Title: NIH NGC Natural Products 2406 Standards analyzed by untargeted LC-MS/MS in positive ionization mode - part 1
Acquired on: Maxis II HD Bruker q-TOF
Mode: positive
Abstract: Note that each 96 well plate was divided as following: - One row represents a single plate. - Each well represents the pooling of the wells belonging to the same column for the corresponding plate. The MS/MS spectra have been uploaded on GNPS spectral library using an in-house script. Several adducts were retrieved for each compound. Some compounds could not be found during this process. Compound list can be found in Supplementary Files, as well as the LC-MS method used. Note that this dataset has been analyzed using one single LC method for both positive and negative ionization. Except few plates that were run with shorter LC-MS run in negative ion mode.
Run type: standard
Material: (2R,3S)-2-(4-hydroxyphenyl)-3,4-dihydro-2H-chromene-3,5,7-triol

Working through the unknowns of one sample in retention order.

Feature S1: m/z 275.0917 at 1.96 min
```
191.0687 (7%) C11H11O3+
173.0602 (8%) C11H9O2+
155.0610 (7%)
149.0594 (20%) C9H9O2+
147.0431 (8%) C9H7O2+
145.0652 (15%) C10H9O+
140.0425 (8%)
139.0392 (100%) C7H7O3+
131.0491 (6%) C9H7O+
121.0670 (10%)
115.0546 (4%) C9H7+
111.0451 (11%) C6H7O2+
107.0489 (76%) C7H7O+ hydroxybenzyl
103.0548 (10%) C8H7+
```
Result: Likely Afzelechin, Oc1ccc(C2Oc3cc(O)cc(O)c3CC2O)cc1 (C15H14O5, [M+H]+). (p = 0.85).
Possible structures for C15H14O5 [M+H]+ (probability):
  85% Afzelechin, Oc1ccc(C2Oc3cc(O)cc(O)c3CC2O)cc1
  15% other

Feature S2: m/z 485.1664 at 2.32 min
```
215.0685 (6%) C13H11O3+
205.0567 (9%)
190.0242 (7%)
177.0549 (100%) C10H9O3+
163.0363 (7%)
146.0314 (14%)
145.0283 (86%) C9H5O2+
138.8286 (7%)
131.0482 (15%) C9H7O+
129.0532 (8%) C6H9O3+
93.0609 (7%)
89.0340 (7%)
79.0211 (11%)
71.0480 (8%) C4H7O+
```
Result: Best ion formula, uncertain: C22H29O12+. (p = 0.55)

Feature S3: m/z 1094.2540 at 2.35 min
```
556.1420 (5%)
342.0699 (15%)
341.0675 (100%)
313.0715 (4%) C17H13O6+
297.0759 (12%) C17H13O5+
295.0609 (20%) C17H11O5+
279.0649 (21%) C17H11O4+
253.0515 (8%) C15H9O4+
251.0707 (10%) C16H11O3+
249.0524 (3%)
233.0599 (5%) C16H9O2+
223.0725 (5%)
181.0504 (10%) C9H9O4+
139.0394 (7%) C7H7O3+
```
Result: Tentatively O=C(C=Cc1ccc(O)c2c1C(C(=O)OC(Cc1ccc(O)c(O)c1)C(=O)O)C(c1ccc(O)c(O)c1)O2)OC(Cc1ccc(O)c2c1C(C(=O)OC(Cc1ccc(O)c(O)c1)C(=O)O)C(c1ccc(O)c(O)c1)O2)C(=O)O or a related isomer (C54H44O24, [M+NH4]+). (p = 0.50).
Possible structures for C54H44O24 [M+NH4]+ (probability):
  17% O=C(C=Cc1cc(O)c2c(c1)C(C(=O)OC(Cc1ccc(O)c3c1C(C(=O)OC(Cc1ccc(O)c(O)c1)C(=O)O)C(c1ccc(O)c(O)c1)O3)C(=O)O)C(c1ccc(O)c(O)c1)O2)OC(Cc1ccc(O)c(O)c1)C(=O)O
  15% O=C(C=Cc1ccc(O)c2c1C(C(=O)OC(Cc1ccc(O)c(O)c1)C(=O)O)C(c1ccc(O)c(O)c1)O2)OC(Cc1ccc(O)c2c1C(C(=O)OC(Cc1ccc(O)c(O)c1)C(=O)O)C(c1ccc(O)c(O)c1)O2)C(=O)O
  6% O=C(C=Cc1ccc(O)c2c1C(C(=O)OC(Cc1ccc(O)c3c1C(C(=O)OC(Cc1ccc(O)c(O)c1)C(=O)O)C(c1ccc(O)c(O)c1)O3)C(=O)O)C(c1ccc(O)c(O)c1)O2)OC(Cc1ccc(O)c(O)c1)C(=O)O (in silico)
  3% O=C(C=Cc1ccc(O)c(O)c1)OC(Cc1ccc(O)c2c1C(C(=O)OC(Cc1ccc(O)c3c1C(C(=O)OC(Cc1ccc(O)c(O)c1)C(=O)O)C(c1ccc(O)c(O)c1)O3)C(=O)O)C(c1ccc(O)c(O)c1)O2)C(=O)O
  59% other

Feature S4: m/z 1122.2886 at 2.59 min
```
698.1575 (15%)
342.0678 (11%) C10H16NO12+
341.0675 (100%)
313.0679 (10%)
297.0713 (13%)
296.0683 (13%)
295.0605 (47%) C17H11O5+
279.0666 (45%) C17H11O4+
261.0573 (15%)
253.0504 (20%) C15H9O4+
252.0757 (9%)
251.0650 (20%)
233.0569 (11%)
223.0674 (13%)
```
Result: Composition C56H52NO24+; not identified further. A better scan would help confirm this. (p = 0.94)

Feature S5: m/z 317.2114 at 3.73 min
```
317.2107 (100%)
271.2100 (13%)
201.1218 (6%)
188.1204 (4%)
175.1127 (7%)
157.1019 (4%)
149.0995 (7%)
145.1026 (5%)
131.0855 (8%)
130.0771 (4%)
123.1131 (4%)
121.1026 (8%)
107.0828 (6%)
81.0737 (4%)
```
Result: Composition C20H29O3+; not identified further.

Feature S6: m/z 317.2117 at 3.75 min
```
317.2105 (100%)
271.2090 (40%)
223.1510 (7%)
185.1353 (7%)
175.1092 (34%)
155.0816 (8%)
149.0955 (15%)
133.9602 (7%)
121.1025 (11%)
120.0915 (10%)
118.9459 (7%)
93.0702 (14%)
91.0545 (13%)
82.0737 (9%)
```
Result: Best ion formula, uncertain: C20H29O3+.

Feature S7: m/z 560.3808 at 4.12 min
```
560.3843 (22%) C29H54NO9+ precursor
543.3436 (14%)
417.2121 (29%) C20H33O9+
291.2306 (29%) C19H31O2+
285.1706 (24%) C15H25O5+
247.2053 (42%) C17H27O+
175.0959 (28%) C8H15O4+
165.0901 (20%) C10H13O2+
147.0648 (16%) C6H11O4+
131.0696 (35%) C6H11O3+
121.0588 (20%)
119.0808 (18%)
103.0377 (100%) C4H7O3+
87.0457 (23%) C4H7O2+
```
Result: Tentatively CCCCCCCCCc1ccc(OCCOCCOCCOCCOCCOCCOCC(=O)O)cc1 or a related isomer (C29H50O9, [M+NH4]+). (p = 0.52).
Possible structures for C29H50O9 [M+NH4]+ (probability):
  26% CCCCCCCCCc1ccc(OCCOCCOCCOCCOCCOCCOCC(=O)O)cc1
  10% CCC(C)CCC(CC)c1ccc(OCCOCCOCCOCCOCCOCCOCC(=O)O)cc1
  3% CCCCCCC(C)(C)c1ccc(OCCOCCOCCOCCOCCOCCOCC(=O)O)cc1 (in silico)
  61% other

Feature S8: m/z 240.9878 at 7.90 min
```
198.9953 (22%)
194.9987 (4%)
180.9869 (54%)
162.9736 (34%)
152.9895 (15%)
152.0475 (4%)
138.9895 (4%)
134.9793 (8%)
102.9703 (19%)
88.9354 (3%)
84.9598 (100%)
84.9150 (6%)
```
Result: Reads as inorganic or metal-containing ion. (p = 0.80)

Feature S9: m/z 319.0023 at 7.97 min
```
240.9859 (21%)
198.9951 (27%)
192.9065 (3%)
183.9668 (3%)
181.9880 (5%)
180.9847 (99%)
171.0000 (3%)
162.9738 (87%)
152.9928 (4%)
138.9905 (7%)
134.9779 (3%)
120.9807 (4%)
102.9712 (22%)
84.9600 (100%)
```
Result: Reads as inorganic or metal-containing ion. (p = 0.80)

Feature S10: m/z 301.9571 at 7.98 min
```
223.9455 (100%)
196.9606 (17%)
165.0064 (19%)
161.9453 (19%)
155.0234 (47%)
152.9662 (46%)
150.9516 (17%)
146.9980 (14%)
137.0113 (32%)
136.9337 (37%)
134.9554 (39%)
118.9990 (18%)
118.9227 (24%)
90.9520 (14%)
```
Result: Reads as inorganic or metal-containing ion. (p = 0.80)
